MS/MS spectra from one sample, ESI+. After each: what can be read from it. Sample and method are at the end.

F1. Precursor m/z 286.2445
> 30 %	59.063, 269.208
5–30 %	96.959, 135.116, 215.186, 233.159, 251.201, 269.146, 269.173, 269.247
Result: No confident match or formula. Retention 0.1 min.

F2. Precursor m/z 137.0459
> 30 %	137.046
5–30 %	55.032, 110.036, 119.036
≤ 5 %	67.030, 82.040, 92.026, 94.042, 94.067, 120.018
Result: C5H5N4O+; most likely C5H4N4O as [M+H]+. No structure assigned. This scan alone may not settle the call. Retention 0.3 min.
Peak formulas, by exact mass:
m/z 67.030 C3H3N2+
m/z 82.040 C3H4N3+
m/z 110.036 C4H4N3O+
m/z 119.036 C5H3N4+
m/z 137.046 C5H5N4O+ precursor
Structure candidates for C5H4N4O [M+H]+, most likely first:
19% Hypoxanthine, Oc1ncnc2nc[nH]c12
9% Allopurinol, Oc1ncnc2n[nH]cc12
3% 2-Hydroxypurine, O=c1ncc2[nH]cnc2[nH]1
69% none of these

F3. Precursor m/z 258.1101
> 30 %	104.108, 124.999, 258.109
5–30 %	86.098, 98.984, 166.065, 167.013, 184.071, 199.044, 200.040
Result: Composition C8H21NO6P+; not identified further. This scan alone may not settle the call. Retention 0.4 min.
Peak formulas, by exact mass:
m/z 86.098 C5H12N+
m/z 98.984 H4O4P+
m/z 104.108 C5H14NO+
m/z 258.109 C8H21NO6P+ precursor

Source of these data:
Organism: Mus musculus
Sample: genotype: db/db diabetic; material: Kidney; health: diabetic; method: positive ion mode
Project: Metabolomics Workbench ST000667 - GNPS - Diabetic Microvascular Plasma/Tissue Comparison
